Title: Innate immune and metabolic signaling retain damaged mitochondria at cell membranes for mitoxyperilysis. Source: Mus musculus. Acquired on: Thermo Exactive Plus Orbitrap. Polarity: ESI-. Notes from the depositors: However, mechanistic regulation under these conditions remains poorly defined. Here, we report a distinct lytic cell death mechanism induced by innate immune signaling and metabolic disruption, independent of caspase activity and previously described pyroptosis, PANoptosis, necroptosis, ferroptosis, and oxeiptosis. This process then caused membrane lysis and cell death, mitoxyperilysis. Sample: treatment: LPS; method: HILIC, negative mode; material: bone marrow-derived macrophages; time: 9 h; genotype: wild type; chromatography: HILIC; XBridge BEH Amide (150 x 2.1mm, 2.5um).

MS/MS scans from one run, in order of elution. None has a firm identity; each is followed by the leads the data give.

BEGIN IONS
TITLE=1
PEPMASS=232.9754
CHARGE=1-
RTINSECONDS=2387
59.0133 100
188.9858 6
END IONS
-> Fragments with one fitting formula: 59.0133 C2H3O2-. Candidate ion formulas, none certain: C7H5O7S- 0.21. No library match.

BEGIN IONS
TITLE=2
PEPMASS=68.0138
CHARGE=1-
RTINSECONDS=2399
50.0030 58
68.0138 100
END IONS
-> Mass differences fit H2O to 50.0030. Ion C3H2NO-, likely [M-H]- of C3H3NO; structure open. (p = 0.91)

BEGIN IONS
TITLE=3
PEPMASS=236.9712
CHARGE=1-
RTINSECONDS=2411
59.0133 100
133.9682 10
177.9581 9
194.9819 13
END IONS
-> Fragments with one fitting formula: 59.0133 C2H3O2-. Candidate ion formulas, none certain: C6H5O8S- 0.79. The first would be C6H6O8S as [M-H]-. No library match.

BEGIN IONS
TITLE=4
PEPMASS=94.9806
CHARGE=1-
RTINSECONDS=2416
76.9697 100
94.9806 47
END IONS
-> Mass differences fit H2O to 76.9697. Tentative composition CH3O3S-. (p = 0.65).
Possible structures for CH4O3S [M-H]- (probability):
- hydroxymethanesulfinic acid, O=S(O)CO 0.29
- C=S(=O)(O)O 0.16
- none of these 0.55

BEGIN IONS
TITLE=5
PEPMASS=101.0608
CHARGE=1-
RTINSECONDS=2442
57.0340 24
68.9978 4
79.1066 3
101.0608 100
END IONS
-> Ion C5H9O2-, likely [M-H]- of C5H10O2; structure open. (p = 0.89).
Possible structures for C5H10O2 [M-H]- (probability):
- isovalerate, CC(C)CC(=O)O 0.37
- 2-methylbutanoate, CCC(C)C(=O)O 0.11
- 2-(hydroxymethyl)-2-methylcyclopropan-1-ol, CC1(CO)CC1O 0.04
- none of these 0.48

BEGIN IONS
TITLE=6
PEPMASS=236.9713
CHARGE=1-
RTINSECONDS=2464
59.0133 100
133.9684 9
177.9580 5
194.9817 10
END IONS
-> Fragments with one fitting formula: 59.0133 C2H3O2-. Candidate ion formulas, none certain: C6H5O8S- 0.76. The first would be C6H6O8S as [M-H]-. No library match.

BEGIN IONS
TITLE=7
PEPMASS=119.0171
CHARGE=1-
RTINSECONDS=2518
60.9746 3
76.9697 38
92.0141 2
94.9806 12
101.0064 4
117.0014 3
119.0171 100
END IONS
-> Likely inorganic or metal-containing ion. (p = 0.80)

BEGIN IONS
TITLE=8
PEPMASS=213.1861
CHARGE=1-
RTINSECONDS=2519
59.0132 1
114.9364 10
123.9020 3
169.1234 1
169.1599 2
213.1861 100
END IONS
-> Fragments with one fitting formula: 169.1599 C11H21O-, 59.0132 C2H3O2-. No confident formula. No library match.
